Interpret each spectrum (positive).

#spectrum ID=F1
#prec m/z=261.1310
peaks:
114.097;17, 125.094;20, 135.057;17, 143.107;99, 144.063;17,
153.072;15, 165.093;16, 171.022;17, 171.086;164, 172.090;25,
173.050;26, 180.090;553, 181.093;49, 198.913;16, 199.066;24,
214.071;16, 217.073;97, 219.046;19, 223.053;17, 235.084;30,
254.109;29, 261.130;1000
Tentative composition C10H22NaO6+. Another ion of the same compound would help confirm this. RT = 1.0 min

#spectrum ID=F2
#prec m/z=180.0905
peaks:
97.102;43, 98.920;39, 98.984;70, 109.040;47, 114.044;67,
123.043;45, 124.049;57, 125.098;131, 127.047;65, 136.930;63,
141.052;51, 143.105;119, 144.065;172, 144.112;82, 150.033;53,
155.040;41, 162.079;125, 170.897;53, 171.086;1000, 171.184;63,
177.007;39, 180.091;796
Mass differences fit H2O to 162.079. Fragments with one fitting formula: 144.112 C6H14N3O+. Formula: undetermined. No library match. RT = 0.9 min

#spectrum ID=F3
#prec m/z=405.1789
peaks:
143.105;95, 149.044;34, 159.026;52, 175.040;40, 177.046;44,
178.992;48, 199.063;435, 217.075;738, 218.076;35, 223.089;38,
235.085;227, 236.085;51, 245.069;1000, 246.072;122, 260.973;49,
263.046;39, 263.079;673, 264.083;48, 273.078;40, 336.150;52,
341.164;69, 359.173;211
Tentative composition C24H25N2O4+. A better scan would help confirm this. RT = 0.9 min.
Peak assignments: m/z 199.063 C12H9NO2+• | m/z 217.075 C15H9N2+ | m/z 235.085 C15H11N2O+ | m/z 245.069 C13H11NO4+• | m/z 341.164 C23H21N2O+ | m/z 359.173 C23H23N2O2+

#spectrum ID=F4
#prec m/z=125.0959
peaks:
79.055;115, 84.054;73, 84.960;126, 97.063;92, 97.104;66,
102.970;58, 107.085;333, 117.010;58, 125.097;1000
Composition C8H13O+; not identified further. A better scan would help confirm this. RT = 0.9 min

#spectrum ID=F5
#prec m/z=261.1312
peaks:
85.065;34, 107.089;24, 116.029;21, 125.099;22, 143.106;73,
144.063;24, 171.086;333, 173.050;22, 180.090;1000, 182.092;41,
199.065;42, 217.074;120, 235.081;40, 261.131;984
Tentative composition C10H22NaO6+. Another ion of the same compound would help confirm this. RT = 1.0 min

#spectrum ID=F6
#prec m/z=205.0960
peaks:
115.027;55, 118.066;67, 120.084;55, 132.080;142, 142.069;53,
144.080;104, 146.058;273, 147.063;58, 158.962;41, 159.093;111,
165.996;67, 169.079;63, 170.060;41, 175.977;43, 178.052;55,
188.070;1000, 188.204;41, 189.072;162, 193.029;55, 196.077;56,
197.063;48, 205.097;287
Likely Tryptophan, NC(Cc1c[nH]c2ccccc12)C(=O)O (C11H12N2O2, [M+H]+). A better scan would help confirm this. RT = 0.9 min.
Ranked candidates for C11H12N2O2 [M+H]+: Tryptophan, NC(Cc1c[nH]c2ccccc12)C(=O)O: 86% | other: 14%
Peak assignments: m/z 132.080 C9H10N+ | m/z 144.080 C10H10N+ | m/z 170.060 C11H8NO+ | m/z 188.070 C11H10NO2+ | m/z 205.097 C11H13N2O2+ precursor

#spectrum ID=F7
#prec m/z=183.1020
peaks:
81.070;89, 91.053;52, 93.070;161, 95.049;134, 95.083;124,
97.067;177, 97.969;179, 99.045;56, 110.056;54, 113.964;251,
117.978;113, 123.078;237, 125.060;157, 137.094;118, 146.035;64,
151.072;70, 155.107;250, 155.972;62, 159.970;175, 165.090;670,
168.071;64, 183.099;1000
Mass differences fit H2O to 165.090, CO to 155.107. Fragments with one fitting formula: 155.107 C9H15O2+, 125.060 C7H9O2+, 99.045 C5H7O2+, 93.070 C7H9+, 81.070 C6H9+. Formula: undetermined. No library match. RT = 1.5 min

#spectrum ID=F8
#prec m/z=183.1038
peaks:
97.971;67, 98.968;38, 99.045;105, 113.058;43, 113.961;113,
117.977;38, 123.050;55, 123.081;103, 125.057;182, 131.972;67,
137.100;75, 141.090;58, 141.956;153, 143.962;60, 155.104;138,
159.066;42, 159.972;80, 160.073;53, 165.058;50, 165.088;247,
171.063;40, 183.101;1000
Fragments with one fitting formula: 99.045 C5H7O2+. Formula: undetermined. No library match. RT = 1.5 min

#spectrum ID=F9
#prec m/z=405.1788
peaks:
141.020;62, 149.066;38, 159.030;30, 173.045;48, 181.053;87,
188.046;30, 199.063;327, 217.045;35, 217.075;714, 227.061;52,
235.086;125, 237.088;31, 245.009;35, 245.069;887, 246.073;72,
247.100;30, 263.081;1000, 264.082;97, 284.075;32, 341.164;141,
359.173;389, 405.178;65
Tentative composition C24H25N2O4+. A better scan would help confirm this. RT = 1.0 min.
Peak assignments: m/z 199.063 C12H9NO2+• | m/z 217.075 C15H9N2+ | m/z 235.086 C15H11N2O+ | m/z 245.069 C13H11NO4+• | m/z 263.081 C16H11N2O2+ | m/z 341.164 C23H21N2O+ | m/z 359.173 C23H23N2O2+ | m/z 405.178 C24H25N2O4+ precursor

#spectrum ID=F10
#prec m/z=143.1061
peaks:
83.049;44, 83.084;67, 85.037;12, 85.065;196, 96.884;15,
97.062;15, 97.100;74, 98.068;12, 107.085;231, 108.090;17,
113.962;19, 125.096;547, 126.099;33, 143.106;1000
C8H15O2+; most likely C8H14O2 as [M+H]+. No structure assigned. A better scan would help confirm this. RT = 0.9 min.
Peak assignments: m/z 83.049 C5H7O+ | m/z 85.065 C5H9O+ | m/z 107.085 C8H11+ | m/z 125.096 C8H13O+ | m/z 143.106 C8H15O2+ precursor

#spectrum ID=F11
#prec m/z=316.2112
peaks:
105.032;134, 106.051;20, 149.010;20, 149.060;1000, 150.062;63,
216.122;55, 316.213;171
Candidate ion formulas, none certain: C16H30NO5+, score 0.56. The first would be C16H29NO5 as [M+H]+. If C16H30NO5+: main product ions: 216.122 C10H18NO4+, 149.060 C9H9O2+, 105.032 C7H5O+. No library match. RT = 1.3 min

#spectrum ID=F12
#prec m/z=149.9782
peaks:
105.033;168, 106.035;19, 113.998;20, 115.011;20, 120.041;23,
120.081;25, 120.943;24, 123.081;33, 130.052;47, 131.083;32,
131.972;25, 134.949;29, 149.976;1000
Formula: undetermined. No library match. RT = 1.4 min

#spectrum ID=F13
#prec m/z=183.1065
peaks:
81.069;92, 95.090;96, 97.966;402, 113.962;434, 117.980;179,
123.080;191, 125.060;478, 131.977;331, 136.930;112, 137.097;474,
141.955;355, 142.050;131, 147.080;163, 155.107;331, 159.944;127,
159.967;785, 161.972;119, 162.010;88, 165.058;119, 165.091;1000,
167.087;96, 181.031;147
Reads as inorganic or metal-containing ion. A better scan would help confirm this. RT = 1.5 min

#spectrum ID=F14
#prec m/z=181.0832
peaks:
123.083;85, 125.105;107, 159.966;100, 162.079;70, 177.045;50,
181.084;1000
Composition C8H14NaO3+; not identified further. Another ion of the same compound would help confirm this. RT = 1.0 min

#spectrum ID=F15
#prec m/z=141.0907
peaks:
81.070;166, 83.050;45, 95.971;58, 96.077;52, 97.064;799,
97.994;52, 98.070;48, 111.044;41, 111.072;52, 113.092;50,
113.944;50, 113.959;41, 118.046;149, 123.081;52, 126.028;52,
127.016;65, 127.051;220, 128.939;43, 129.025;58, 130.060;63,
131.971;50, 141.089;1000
Mass differences fit C2H4O2 to 81.070. Fragments with one fitting formula: 123.081 C8H11O+, 111.044 C6H7O2+, 81.070 C6H9+. Candidate ion formulas, none certain: C8H13O2+, score 0.34. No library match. RT = 1.1 min

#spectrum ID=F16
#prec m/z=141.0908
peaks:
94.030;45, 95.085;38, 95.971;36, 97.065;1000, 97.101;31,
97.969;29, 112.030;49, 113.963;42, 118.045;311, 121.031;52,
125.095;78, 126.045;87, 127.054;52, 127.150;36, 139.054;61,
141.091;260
Composition C8H13O2+; not identified further. A better scan would help confirm this. RT = 1.1 min.
Peak assignments: m/z 97.065 C6H9O+ | m/z 141.091 C8H13O2+ precursor

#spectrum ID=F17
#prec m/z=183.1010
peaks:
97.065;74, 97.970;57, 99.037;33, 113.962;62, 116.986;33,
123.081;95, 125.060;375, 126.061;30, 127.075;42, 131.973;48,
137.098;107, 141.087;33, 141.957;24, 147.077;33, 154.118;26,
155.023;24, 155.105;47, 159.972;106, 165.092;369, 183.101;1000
Tentative composition C10H15O3+. A better scan would help confirm this. RT = 1.5 min

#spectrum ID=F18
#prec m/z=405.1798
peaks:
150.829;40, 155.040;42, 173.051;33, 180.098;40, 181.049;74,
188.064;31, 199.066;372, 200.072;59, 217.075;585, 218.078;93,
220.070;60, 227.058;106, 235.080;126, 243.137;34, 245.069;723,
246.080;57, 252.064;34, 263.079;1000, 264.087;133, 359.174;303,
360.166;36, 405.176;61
Tentative composition C24H25N2O4+. A better scan would help confirm this. RT = 1.0 min.
Peak assignments: m/z 181.049 C9H9O4+ | m/z 217.075 C15H9N2+ | m/z 227.058 C13H9NO3+• | m/z 245.069 C16H9N2O+ | m/z 359.174 C23H23N2O2+ | m/z 405.176 C24H25N2O4+ precursor

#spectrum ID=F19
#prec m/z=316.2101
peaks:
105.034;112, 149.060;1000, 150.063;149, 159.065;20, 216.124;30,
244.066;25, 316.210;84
Candidate ion formulas, none certain: C16H30NO5+, score 0.12. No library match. RT = 1.3 min

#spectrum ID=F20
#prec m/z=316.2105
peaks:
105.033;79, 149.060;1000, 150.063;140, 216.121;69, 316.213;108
Candidate ion formulas, none certain: C16H30NO5+, score 0.11. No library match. RT = 1.3 min

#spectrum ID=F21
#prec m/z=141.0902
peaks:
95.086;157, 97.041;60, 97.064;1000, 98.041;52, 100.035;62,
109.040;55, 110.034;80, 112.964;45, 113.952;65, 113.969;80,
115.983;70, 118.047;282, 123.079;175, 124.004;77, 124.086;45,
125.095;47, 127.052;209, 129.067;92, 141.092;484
C8H13O2+; most likely C8H12O2 as [M+H]+. No structure assigned. RT = 1.1 min.
Peak assignments: m/z 95.086 C7H11+ | m/z 97.064 C6H9O+ | m/z 141.092 C8H13O2+ precursor

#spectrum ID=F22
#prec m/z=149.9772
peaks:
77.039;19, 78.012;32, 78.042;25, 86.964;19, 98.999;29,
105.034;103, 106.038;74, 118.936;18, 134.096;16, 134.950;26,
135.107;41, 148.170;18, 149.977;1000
Formula: undetermined. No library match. RT = 1.5 min

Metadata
Source: Homo sapiens
Instrument: maXis
Material: feces
Title: Danone fermentation study
Keywords: fecal, fermentation, fermented foods
